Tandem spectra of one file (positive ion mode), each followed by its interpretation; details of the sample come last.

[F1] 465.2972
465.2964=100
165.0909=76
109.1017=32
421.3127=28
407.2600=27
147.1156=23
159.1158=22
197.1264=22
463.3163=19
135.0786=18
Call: Ion formula C28H42NaO4+; adduct and structure open. Another ion of the same compound would help confirm this. It comes off at 7.7 min.

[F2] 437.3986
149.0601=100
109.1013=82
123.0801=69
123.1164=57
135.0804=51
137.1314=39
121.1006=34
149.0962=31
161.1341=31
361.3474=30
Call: Ion formula C28H53O3+; adduct and structure open. Confidence 0.95. It comes off at 8.5 min.
Peak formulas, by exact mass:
  361.3474: C25H45O+ loss of C3H8O2
  149.0962: C10H13O+
  137.1314: C10H17+
  135.0804: C9H11O+
  123.1164: C9H15+
  123.0801: C8H11O+
  109.1013: C8H13+

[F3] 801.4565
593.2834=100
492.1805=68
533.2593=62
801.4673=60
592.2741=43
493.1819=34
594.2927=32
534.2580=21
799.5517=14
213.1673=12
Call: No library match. No confident formula. It comes off at 9.1 min.

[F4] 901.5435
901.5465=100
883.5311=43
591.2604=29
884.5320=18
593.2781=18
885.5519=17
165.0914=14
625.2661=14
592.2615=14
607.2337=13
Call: Ion formula probably C55H73N4O7+. A better scan would help confirm this. Confidence 0.69. It comes off at 10.6 min.
Peak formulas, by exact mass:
  901.5465: C55H73N4O7+ precursor
  625.2661: C35H37N4O7+
  607.2337: C35H33N3O7+•
  593.2781: C35H37N4O5+
  591.2604: C35H35N4O5+
  165.0914: C10H13O2+

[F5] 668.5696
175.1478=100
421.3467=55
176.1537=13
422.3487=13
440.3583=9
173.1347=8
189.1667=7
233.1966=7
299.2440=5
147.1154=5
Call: Ion formula probably C44H75O4+. The selected precursor is its M+1 isotope peak. Confidence 0.84. It comes off at 11.8 min.

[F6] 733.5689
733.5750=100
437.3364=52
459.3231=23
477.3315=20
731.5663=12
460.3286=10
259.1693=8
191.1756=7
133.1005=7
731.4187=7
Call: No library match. No confident formula. It comes off at 11.9 min.

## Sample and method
Organism: Atta texana
Mass spectrometer: maXis
Study design: A laboratory Atta texana fungus garden fed maple leaves was deconstructed into maple leaves, four fungus garden layers (A to D, top to bottom) and three trash locations (top, middle, bottom). Extracts were profiled by LC-MS/MS to map how molecules change as plant material passes through the garden.
Sample: setting: fungus garden layer D; extract: dichloromethane-methanol (2:1); material: fungus garden; method: C18 reversed phase LC, maXis Q-TOF, ESI positive
Study: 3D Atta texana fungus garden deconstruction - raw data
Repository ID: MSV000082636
